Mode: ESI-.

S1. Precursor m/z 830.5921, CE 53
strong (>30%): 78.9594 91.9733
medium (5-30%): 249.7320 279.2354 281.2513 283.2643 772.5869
Ion C45H85NO10P-, likely [M+HCOO]- of C44H84NO8P; structure open. Likely class: Glycerophospholipids. This scan alone may not settle the call. Observed at 8.4 min.
Peak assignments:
  78.9594 O3P-
  283.2643 C18H35O2-
  772.5869 C43H83NO8P- loss of C2H2O2

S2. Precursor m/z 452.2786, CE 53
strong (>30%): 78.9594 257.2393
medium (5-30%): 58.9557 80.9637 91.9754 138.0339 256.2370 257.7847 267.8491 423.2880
The ion is C21H43NO7P-. This scan alone may not settle the call. Observed at 8.1 min.

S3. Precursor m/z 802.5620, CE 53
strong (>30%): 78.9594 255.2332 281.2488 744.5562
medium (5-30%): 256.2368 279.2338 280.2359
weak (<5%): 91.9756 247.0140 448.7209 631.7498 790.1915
Ion C43H81NO10P-, likely [M+HCOO]- of C42H80NO8P; structure open. Likely class: Glycerophospholipids. This scan alone may not settle the call. Observed at 8.4 min.
Peak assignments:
  78.9594 O3P-
  255.2332 C16H31O2-
  279.2338 C18H31O2-
  281.2488 C18H33O2-
  744.5562 C41H79NO8P- loss of C2H2O2

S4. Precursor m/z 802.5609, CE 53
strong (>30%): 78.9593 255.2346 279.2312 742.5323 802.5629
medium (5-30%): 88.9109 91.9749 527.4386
Ion C43H81NO10P-, likely [M+HCOO]- of C42H80NO8P; structure open. Likely class: Glycerophospholipids. Observed at 8.7 min.
Peak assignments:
  78.9593 O3P-
  255.2346 C16H31O2-
  802.5629 C43H81NO10P- (precursor)

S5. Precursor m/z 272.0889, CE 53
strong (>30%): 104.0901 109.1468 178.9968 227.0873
The ion is C10H14N3O6-. This ion alone may not settle the call. Much of the strong signal is not assigned to this ion. Observed at 8.7 min.

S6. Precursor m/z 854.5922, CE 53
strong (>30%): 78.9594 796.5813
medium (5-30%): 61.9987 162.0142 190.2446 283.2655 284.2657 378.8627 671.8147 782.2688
Best ion formula, uncertain: C47H85NO10P-. This scan alone may not settle the call. Observed at 8.3 min.

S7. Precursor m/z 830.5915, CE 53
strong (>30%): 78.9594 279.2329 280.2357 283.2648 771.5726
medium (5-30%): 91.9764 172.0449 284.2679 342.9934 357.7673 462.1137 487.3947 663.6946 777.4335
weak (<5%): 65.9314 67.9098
Ion C45H85NO10P-, likely [M+HCOO]- of C44H84NO8P; structure open. Likely class: Glycerophospholipids. This scan alone may not settle the call. Observed at 8.3 min.
Peak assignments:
  78.9594 O3P-
  279.2329 C18H31O2-
  283.2648 C18H35O2-
  487.3947 C28H56O4P-

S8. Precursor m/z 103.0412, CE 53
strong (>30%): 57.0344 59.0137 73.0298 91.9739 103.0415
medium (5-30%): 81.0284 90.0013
Unassigned. Observed at 8.0 min.

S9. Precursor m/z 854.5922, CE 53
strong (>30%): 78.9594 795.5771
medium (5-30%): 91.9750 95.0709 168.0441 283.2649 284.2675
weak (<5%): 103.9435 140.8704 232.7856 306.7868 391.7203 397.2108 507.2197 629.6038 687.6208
Ion C47H85NO10P-, likely [M+HCOO]- of C46H84NO8P; structure open. This scan alone may not settle the call. Observed at 8.2 min.
Peak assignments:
  78.9594 O3P-
  168.0441 C4H11NO4P-
  283.2649 C18H35O2-

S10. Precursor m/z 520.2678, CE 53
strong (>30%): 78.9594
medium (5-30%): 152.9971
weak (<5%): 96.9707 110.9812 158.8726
Ion C24H43NO9P-, likely [M-H]- of C24H44NO9P; structure open. Likely class: Glycerophospholipids. Observed at 8.4 min.
Peak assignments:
  78.9594 O3P-
  152.9971 C3H6O5P-

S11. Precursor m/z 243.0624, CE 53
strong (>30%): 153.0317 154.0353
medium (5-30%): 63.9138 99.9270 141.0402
[M-H]- of C9H12N2O6; best candidate, uncertain: Pseudouridine, O=c1[nH]cc(C2OC(CO)C(O)C2O)c(=O)[nH]1. This scan alone may not settle the call. Observed at 8.1 min.
Peak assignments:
  153.0317 C6H5N2O3- loss of C3H6O3
  154.0353 C3H8NO6- loss of C6H3N
Ranked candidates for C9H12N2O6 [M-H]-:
  Pseudouridine, O=c1[nH]cc(C2OC(CO)C(O)C2O)c(=O)[nH]1: 0.67
  5-(3,4,5-trihydroxyoxan-2-yl)-1H-pyrimidine-2,4-dione, O=c1[nH]cc(C2OCC(O)C(O)C2O)c(=O)[nH]1: 0.04
  O=C1C=NC(C2OC(CO)C(O)C2O)C(=O)N1: 0.04
  O=c1[nH]cc(C2(O)CC(O)C(CO)O2)c(=O)[nH]1: 0.03
  other: 0.22

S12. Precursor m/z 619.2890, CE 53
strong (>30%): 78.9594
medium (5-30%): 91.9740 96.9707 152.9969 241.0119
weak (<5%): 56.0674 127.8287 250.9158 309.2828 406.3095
Tentatively the lipid LPI 20:4 (C29H49O12P, [M-H]-). Observed at 8.0 min.
Peak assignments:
  78.9594 O3P-
  96.9707 H2O4P-
  152.9969 C3H6O5P-
  241.0119 C6H10O8P-

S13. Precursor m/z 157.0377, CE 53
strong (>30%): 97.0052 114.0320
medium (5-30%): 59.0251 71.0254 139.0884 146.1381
Tentatively Allantoin, NC(=O)NC1N=C(O)N=C1O or a related isomer (C4H6N4O3, [M-H]-). Observed at 8.6 min.
Peak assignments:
  71.0254 C2H3N2O- loss of C2H2N2O2
  97.0052 C3HN2O2- loss of CH4N2O
  114.0320 C3H4N3O2- loss of HNCO
Ranked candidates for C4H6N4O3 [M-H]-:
  Allantoin, NC(=O)NC1N=C(O)N=C1O: 0.49
  other: 0.51

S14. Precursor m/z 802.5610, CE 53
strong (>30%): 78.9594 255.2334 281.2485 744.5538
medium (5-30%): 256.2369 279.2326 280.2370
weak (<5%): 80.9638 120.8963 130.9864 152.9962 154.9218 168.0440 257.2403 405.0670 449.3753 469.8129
Ion C43H81NO10P-, likely [M+HCOO]- of C42H80NO8P; structure open. Likely class: Glycerophospholipids. This scan alone may not settle the call. Observed at 8.4 min.
Peak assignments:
  78.9594 O3P-
  255.2334 C16H31O2-
  281.2485 C18H33O2-

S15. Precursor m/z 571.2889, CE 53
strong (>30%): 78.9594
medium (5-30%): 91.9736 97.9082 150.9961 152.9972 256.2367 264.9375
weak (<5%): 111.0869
Tentatively the lipid LPI 16:0 (C25H49O12P, [M-H]-). This scan alone may not settle the call. Observed at 8.1 min.
Peak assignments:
  78.9594 O3P-
  152.9972 C3H6O5P-

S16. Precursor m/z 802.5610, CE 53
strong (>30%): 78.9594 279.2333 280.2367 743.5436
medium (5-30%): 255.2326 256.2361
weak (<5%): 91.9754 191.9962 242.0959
Ion C43H81NO10P-, likely [M+HCOO]- of C42H80NO8P; structure open. Likely class: Glycerophospholipids. This scan alone may not settle the call. Observed at 8.3 min.
Peak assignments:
  78.9594 O3P-
  279.2333 C18H31O2-

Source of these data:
Sample origin: Rattus norvegicus
Instrument: Thermo Q Exactive Orbitrap
Run details: time: 3 weeks treatment; health: chronic social isolation (depression model); treatment: vehicle (saline); material: serum; group: Chronic social isolation
Data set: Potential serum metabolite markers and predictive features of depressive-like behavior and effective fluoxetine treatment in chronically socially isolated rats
